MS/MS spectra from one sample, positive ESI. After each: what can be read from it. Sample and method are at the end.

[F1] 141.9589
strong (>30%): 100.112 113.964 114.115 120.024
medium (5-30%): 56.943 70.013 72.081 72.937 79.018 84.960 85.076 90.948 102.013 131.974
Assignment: Reads as iron adduct ion (FeC3H4NO2+). Confidence 0.97. It comes off at 227 s.

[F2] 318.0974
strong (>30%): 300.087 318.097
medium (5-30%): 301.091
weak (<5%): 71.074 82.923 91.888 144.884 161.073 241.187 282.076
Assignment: Mass differences fit H2O to 300.087. Formula candidates: C16H16NO6+, score 0.91. The first would be C16H15NO6 as [M+H]+. It comes off at 229 s.

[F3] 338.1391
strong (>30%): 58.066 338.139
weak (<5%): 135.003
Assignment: Tentative composition C20H20NO4+. Confidence 0.73. It comes off at 231 s.
Peaks: 58.066 C3H8N+; 338.139 C20H20NO4+ (precursor)

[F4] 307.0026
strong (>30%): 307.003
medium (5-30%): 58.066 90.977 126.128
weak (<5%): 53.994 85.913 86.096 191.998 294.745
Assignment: Ion formula C10H9ClN4NaO2S+; adduct and structure open. Another ion of the same compound would help confirm this. It comes off at 232 s.

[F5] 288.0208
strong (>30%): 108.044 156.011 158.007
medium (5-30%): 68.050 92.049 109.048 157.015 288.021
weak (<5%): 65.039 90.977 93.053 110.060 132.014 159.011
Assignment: Tentatively Cc1onc(NS(=O)(=O)c2ccc(N)cc2)c1Cl (C10H10ClN3O3S, [M+H]+). Confidence 0.67. It comes off at 233 s.
Peaks: 68.050 C4H6N+; 92.049 C6H6N+; 108.044 C6H6NO+; 110.060 C6H8NO+; 156.011 C6H6NO2S+; 288.021 C10H11ClN3O3S+ (precursor)
Ranked candidates for C10H10ClN3O3S [M+H]+: Cc1onc(NS(=O)(=O)c2ccc(N)cc2)c1Cl 67%; something else 33%

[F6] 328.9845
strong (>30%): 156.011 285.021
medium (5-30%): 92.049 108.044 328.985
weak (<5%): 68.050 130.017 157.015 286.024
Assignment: Low-mass fragments fit 108.044 C6H6NO+, 92.049 C6H6N+. It comes off at 233 s.

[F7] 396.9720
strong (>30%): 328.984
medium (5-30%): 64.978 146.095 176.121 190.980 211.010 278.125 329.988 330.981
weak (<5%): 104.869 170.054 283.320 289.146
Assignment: Reads as inorganic or metal-containing ion. Confidence 0.80. It comes off at 233 s.

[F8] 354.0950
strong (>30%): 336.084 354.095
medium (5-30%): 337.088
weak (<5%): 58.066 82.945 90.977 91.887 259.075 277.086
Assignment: C17H17NNaO6+; most likely C17H17NO6 as [M+Na]+. No structure assigned. Another ion of the same compound would help confirm this. Confidence 0.88. It comes off at 237 s.
Peaks: 336.084 C17H15NNaO5+ (loss of H2O); 354.095 C17H17NNaO6+ (precursor)

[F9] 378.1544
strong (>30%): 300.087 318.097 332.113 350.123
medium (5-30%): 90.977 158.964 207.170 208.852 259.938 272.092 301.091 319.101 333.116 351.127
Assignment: Mass differences fit C2H4 to 350.123, C2H6O to 332.113. It comes off at 237 s.

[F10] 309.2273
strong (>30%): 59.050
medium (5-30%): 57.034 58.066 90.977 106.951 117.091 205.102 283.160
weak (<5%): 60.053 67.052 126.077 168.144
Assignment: C15H33O6+; most likely C15H32O6 as [M+H]+. No structure assigned. A better scan would help confirm this. Confidence 0.91. It comes off at 239 s.
Peaks: 57.034 C3H5O+; 59.050 C3H7O+; 117.091 C6H13O2+

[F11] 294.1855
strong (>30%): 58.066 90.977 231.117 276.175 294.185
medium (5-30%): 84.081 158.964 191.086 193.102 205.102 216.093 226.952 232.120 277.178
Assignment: Likely E-10-Hydroxyamitriptyline, CN(C)CCC=C1c2ccccc2CC(O)c2ccccc21 (C20H23NO, [M+H]+). Class: Dibenzocycloheptenes. Confidence 0.72. It comes off at 241 s.
Peaks: 58.066 C3H8N+ dimethyliminium; 84.081 C5H10N+; 191.086 C15H11+; 193.102 C15H13+; 205.102 C16H13+ (loss of C4H11NO); 216.093 C17H12+•; 231.117 C18H15+ (loss of C2H9NO); 276.175 C20H22N+ (loss of H2O); 294.185 C20H24NO+ (precursor)
Ranked candidates for C20H23NO [M+H]+: E-10-Hydroxyamitriptyline, CN(C)CCC=C1c2ccccc2CC(O)c2ccccc21 72%; CN(C)CCCC1(O)c2ccccc2C=Cc2ccccc21 5%; something else 23%

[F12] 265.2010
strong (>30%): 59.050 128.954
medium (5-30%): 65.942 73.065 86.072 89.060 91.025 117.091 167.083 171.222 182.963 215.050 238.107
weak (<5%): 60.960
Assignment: Low-mass fragments fit 117.091 C6H13O2+, 89.060 C4H9O2+, 86.072 C3H8N3+, 73.065 C4H9O+, 59.050 C3H7O+. It comes off at 246 s.

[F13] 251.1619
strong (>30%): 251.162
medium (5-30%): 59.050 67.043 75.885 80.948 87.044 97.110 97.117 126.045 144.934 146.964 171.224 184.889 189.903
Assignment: Tentative composition C13H24NaO3+. A better scan would help confirm this. It comes off at 250 s.

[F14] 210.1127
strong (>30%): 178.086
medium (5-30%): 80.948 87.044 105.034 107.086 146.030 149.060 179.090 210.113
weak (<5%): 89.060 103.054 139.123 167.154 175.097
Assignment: C11H16NO3+; most likely C11H15NO3 as [M+H]+. No structure assigned. Confidence 0.83. It comes off at 250 s.
Peaks: 87.044 C4H7O2+; 105.034 C7H5O+; 107.086 C8H11+; 149.060 C9H9O2+ (loss of C2H7NO); 178.086 C10H12NO2+ (loss of CH4O); 210.113 C11H16NO3+ (precursor)

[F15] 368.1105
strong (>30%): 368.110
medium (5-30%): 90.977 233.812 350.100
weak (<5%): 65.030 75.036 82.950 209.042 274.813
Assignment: Tentative composition C18H19NNaO6+. It comes off at 252 s.

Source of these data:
Instrument: Q Exactive
Study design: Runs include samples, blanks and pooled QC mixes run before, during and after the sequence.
This injection: method: end of sequence; run type: pooled QC
Data set: Laboratory UC Berkeley Metabolomics
Keywords: metabolomics, LC/MS
